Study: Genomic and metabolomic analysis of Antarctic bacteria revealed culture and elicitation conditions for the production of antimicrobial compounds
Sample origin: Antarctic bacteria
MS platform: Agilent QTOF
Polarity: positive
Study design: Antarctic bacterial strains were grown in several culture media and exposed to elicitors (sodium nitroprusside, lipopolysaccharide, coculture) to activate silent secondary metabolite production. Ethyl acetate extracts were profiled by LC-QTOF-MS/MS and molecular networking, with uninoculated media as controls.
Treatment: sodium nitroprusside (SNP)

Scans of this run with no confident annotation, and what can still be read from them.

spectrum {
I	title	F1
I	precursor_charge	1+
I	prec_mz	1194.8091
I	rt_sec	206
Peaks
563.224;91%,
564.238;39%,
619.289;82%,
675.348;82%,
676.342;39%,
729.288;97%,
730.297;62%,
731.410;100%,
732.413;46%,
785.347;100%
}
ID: Best ion formula, uncertain: C73H112NO12+. Another ion of the same compound would help confirm this.

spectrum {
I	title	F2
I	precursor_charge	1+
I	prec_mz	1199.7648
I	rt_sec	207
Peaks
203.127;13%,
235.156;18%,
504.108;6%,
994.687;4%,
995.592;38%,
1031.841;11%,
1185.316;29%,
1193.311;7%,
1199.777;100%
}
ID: Best ion formula, uncertain: C73H108NaO12+. This scan alone may not settle the call.

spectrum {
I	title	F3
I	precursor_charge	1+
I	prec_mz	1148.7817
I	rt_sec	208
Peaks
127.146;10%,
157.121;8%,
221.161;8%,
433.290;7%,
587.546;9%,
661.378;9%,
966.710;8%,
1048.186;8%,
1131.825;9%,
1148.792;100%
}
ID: Fragments with one fitting formula: 127.146 C9H19+.

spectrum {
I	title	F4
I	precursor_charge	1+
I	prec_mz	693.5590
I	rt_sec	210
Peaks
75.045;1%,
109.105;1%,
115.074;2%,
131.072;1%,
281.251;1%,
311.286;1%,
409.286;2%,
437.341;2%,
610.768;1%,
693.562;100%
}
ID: Best ion formula, uncertain: C40H78NaO7+. This scan alone may not settle the call.

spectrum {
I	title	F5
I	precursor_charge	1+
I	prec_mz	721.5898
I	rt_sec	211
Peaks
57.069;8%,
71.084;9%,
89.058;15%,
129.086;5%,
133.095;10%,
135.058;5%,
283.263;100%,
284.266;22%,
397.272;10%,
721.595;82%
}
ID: Tentatively CC(=CCCC(C)=CCCC(C)CCCC(C)CCCC(C)=CCC1=C(C)C(=O)c2ccccc2C1=O)CCC=C(C)CCC1C(C)=CCCC1(C)C or a related isomer (C51H76O2, [M+H]+). This scan alone may not settle the call.
Candidates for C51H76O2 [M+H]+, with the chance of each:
CC(=CCCC(C)=CCCC(C)CCCC(C)CCCC(C)=CCC1=C(C)C(=O)c2ccccc2C1=O)CCC=C(C)CCC1C(C)=CCCC1(C)C 0.60
other 0.40

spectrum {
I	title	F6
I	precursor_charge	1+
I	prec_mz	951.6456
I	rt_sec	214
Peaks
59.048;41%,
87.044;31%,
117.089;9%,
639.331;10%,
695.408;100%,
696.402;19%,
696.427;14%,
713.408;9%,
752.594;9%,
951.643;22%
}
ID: Fragments with one fitting formula: 87.044 C4H7O2+, 59.048 C3H7O+.

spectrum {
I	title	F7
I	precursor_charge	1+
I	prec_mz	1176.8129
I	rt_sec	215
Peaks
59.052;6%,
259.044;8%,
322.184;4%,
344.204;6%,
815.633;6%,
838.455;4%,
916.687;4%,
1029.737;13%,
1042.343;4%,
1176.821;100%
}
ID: No annotation.

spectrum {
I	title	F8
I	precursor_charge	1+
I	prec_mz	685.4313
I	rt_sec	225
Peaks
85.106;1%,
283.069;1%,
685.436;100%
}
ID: Composition C42H63NaO4P+; not identified further. Another ion of the same compound would help confirm this.
